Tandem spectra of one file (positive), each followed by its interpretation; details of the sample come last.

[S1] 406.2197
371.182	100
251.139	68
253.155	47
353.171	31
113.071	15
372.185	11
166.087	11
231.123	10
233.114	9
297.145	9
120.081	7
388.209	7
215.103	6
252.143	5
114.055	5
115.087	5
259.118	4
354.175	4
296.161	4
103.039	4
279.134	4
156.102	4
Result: Precursor loses H2O + NH3 to 371.182. Main product ions: 371.182 C18H23N6O3+, 253.155 C13H21N2O3+, 251.139 C13H19N2O3+. Tentative composition C18H28N7O4+. Estimated probability 0.56. Retention time: 148 s.

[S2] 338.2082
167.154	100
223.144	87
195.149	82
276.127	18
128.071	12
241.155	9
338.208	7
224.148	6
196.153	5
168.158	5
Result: Assigned ions: 223.144 C12H19N2O2+, 167.154 C10H19N2+. C17H28N3O4+; most likely C17H27N3O4 as [M+H]+. No structure assigned. Likely class: Carboxylic acids and derivatives. Estimated probability 0.89. Retention time: 149 s.

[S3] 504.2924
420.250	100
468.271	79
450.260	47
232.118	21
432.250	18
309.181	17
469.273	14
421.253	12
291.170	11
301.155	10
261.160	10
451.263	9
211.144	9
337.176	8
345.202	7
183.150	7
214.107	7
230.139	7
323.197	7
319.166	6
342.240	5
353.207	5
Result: Precursor loses 2 H2O to 468.271, 3 H2O to 450.260. No formula scored well. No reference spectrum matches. Retention time: 151 s.

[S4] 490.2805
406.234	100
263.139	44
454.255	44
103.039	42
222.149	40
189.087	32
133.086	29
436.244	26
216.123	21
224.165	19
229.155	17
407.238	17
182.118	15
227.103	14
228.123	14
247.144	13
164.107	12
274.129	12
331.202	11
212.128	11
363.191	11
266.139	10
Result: Small ions: 164.107 C10H14NO+, 133.086 C6H13O3+, 103.039 C4H7O3+. No formula scored well. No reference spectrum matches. Retention time: 159 s.

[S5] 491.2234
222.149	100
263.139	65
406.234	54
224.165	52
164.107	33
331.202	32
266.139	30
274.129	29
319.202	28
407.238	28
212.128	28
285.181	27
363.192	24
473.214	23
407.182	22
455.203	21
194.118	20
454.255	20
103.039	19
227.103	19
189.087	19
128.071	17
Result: Precursor loses H2O to 473.214, 2 H2O to 455.203. Small ions: 164.107 C10H14NO+, 128.071 C6H10NO2+, 103.039 C4H7O3+. No formula scored well. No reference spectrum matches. Retention time: 160 s.

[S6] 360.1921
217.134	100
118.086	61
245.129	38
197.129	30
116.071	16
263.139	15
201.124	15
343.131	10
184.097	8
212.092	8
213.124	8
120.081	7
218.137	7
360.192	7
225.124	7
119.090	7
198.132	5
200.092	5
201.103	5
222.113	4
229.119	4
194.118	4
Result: Tentatively Pro-Phe-Pro, O=C(NC(Cc1ccccc1)C(=O)N1CCCC1C(=O)O)C1CCCN1 or a related isomer (C19H25N3O4, [M+H]+). Likely class: Polypeptides. Estimated probability 0.51. Retention time: 161 s.
Structure candidates for C19H25N3O4 [M+H]+, most likely first: Pro-Phe-Pro, O=C(NC(Cc1ccccc1)C(=O)N1CCCC1C(=O)O)C1CCCN1, p=0.28; Phe-Pro-Pro, NC(Cc1ccccc1)C(=O)N1CCCC1C(=O)N1CCCC1C(=O)O, p=0.22; other, p=0.50

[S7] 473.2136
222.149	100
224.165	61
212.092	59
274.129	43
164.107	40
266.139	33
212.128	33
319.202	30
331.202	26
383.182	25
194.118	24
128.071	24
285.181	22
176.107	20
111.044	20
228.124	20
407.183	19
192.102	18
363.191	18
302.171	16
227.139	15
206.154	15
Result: Candidate ion formulas, none certain: C21H33N2O10+, score 0.53; C22H37N2O5S2+, score 0.13. Assuming C21H33N2O10+: fragment formulas: 274.129 C12H20NO6+, 266.139 C14H20NO4+, 224.165 C13H22NO2+, 222.149 C13H20NO2+, 212.092 C10H14NO4+, 164.107 C10H14NO+. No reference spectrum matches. Retention time: 161 s.

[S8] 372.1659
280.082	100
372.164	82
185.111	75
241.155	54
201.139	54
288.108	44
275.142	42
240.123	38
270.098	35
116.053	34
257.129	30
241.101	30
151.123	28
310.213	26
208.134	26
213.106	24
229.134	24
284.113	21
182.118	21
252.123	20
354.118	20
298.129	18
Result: Precursor loses C5H8O4 to 240.123. Composition C17H26NO8+; not identified further. A better scan would help confirm this. Some main peaks are unassigned, so the spectrum may be mixed. Retention time: 162 s.

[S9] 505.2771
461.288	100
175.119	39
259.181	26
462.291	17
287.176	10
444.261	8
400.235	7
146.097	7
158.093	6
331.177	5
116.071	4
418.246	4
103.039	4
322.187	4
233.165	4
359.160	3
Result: Precursor loses CO2 to 461.288. Fragment formulas: 461.288 C23H37N6O4+, 175.119 C6H15N4O2+. C24H37N6O6+; most likely C24H36N6O6 as [M+H]+. No structure assigned. Estimated probability 0.87. Retention time: 163 s.

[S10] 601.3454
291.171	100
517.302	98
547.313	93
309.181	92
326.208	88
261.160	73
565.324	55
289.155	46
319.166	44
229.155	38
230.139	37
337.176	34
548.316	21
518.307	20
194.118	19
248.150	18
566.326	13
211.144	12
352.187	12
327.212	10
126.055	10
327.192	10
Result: Precursor loses 2 H2O to 565.324, 3 H2O to 547.313. Fragments: 547.313 C28H43N4O7+, 291.171 C16H23N2O3+. C28H49N4O10+; most likely C28H48N4O10 as [M+H]+. No structure assigned. Estimated probability 0.72. Retention time: 166 s.

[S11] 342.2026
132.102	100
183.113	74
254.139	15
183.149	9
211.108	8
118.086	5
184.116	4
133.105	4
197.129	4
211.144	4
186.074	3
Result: Peaks explained: 254.139 C13H20NO4+, 183.149 C10H19N2O+, 183.113 C9H15N2O2+, 132.102 C6H14NO2+. C16H28N3O5+; most likely C16H27N3O5 as [M+H]+. No structure assigned. Estimated probability 0.78. Retention time: 167 s.

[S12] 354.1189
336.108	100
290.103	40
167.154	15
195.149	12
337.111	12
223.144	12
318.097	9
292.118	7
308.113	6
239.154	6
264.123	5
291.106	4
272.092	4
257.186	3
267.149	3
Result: Precursor loses H2O to 336.108, CH2O2 + H2O to 290.103. Main product ions: 336.108 C16H18NO7+, 318.097 C16H16NO6+, 290.103 C15H16NO5+. Tentative composition C16H20NO8+. Estimated probability 0.82. Retention time: 168 s.

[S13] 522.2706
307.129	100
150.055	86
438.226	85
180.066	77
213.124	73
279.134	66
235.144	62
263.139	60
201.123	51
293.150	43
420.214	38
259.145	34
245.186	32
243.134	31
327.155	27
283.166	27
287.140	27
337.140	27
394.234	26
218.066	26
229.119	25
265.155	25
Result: No formula scored well. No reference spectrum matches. Retention time: 169 s.

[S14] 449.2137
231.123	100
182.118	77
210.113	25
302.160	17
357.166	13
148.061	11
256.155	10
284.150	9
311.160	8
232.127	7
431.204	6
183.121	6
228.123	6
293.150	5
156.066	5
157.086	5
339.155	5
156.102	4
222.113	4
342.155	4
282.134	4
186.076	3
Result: Candidate ion formulas, none certain: C19H33N2O10+, score 0.78. If right, neutral C19H32N2O10, [M+H]+. Assuming C19H33N2O10+: fragments: 357.166 C16H25N2O7+, 302.160 C14H24NO6+, 231.123 C11H19O5+, 210.113 C11H16NO3+, 182.118 C10H16NO2+, 148.061 C5H10NO4+. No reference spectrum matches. Retention time: 169 s.

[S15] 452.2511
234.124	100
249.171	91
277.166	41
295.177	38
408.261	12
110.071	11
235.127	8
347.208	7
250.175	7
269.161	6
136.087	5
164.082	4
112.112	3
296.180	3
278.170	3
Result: Precursor loses CO2 to 408.261, C8H13NO5 to 249.171. Peaks explained: 295.177 C14H23N4O3+, 277.166 C14H21N4O2+, 249.171 C13H21N4O+, 234.124 C12H16N3O2+. Tentative composition C21H34N5O6+. Estimated probability 0.60. Retention time: 170 s.

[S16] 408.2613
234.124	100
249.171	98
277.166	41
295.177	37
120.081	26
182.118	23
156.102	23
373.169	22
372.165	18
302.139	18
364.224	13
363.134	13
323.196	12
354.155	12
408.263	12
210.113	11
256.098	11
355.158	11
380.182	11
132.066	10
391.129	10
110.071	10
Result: C20H34N5O4+; most likely C20H33N5O4 as [M+H]+. No structure assigned. A better scan would help confirm this. Estimated probability 0.76. Retention time: 171 s.

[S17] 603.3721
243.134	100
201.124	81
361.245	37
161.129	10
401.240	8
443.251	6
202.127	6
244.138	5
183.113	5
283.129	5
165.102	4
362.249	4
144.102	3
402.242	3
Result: Main product ions: 243.134 C11H19N2O4+, 201.124 C9H17N2O3+. [M+H]+ of C27H50N6O9; probably CC(=O)NCCCCCN(O)C(=O)CCC(=O)NCCCCCN(O)C(=O)CCC(=O)NCCCCCN(O)C(C)=O or a near isomer. Likely class: Fatty Acyls. Estimated probability 0.73. Retention time: 173 s.
Structure candidates for C27H50N6O9 [M+H]+, most likely first: CC(=O)NCCCCCN(O)C(=O)CCC(=O)NCCCCCN(O)C(=O)CCC(=O)NCCCCCN(O)C(C)=O, p=0.19; other, p=0.81

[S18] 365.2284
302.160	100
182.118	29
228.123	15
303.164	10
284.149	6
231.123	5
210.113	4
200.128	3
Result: Fragment formulas: 302.160 C14H24NO6+, 284.149 C14H22NO5+, 231.123 C11H19O5+, 182.118 C10H16NO2+. Tentative composition C16H33N2O7+. Estimated probability 0.55. Retention time: 173 s.

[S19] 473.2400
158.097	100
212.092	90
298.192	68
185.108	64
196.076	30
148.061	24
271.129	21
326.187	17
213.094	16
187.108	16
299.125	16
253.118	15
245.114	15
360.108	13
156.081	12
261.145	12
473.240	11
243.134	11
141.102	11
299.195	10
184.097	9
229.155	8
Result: Main product ions: 298.192 C18H24N3O+, 212.092 C10H14NO4+, 158.097 C11H12N+. C24H33N4O6+; most likely C24H32N4O6 as [M+H]+. No structure assigned. Estimated probability 0.90. Retention time: 174 s.

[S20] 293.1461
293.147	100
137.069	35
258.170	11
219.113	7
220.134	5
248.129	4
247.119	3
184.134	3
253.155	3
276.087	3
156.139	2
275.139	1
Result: Tentative composition C13H22N2NaO4+. A better scan would help confirm this. Estimated probability 0.53. Retention time: 175 s.

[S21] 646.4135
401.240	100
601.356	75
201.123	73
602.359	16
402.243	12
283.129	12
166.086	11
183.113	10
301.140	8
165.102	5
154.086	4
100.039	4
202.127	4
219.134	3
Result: Precursor loses C2H7N to 601.356. Assigned ions: 601.356 C27H49N6O9+, 401.240 C18H33N4O6+, 283.129 C13H19N2O5+, 201.123 C9H17N2O3+, 183.113 C9H15N2O2+, 166.086 C9H12NO2+. C29H56N7O9+; most likely C29H55N7O9 as [M+H]+. No structure assigned. Estimated probability 0.72. Retention time: 176 s.

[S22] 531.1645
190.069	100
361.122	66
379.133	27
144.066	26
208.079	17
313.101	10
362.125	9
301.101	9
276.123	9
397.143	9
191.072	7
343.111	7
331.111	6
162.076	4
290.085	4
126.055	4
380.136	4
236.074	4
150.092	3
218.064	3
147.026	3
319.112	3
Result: Small ions: 144.066 C6H10NO3+. Candidate ion formulas, none certain: C22H31N2O11S+, score 0.59. If right, neutral C22H30N2O11S, [M+H]+. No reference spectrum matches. Retention time: 176 s.

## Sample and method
Sample origin: Actinobacteria bacterium OK006
MS platform: Q Exactive
Method: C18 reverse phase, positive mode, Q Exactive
Medium: R2A
Material: culture supernatant
Strain: Actinobacteria bacterium OK006
Extract: methanol-water (1:1)
Study: Populus trees 153 microbial isolates
Accession: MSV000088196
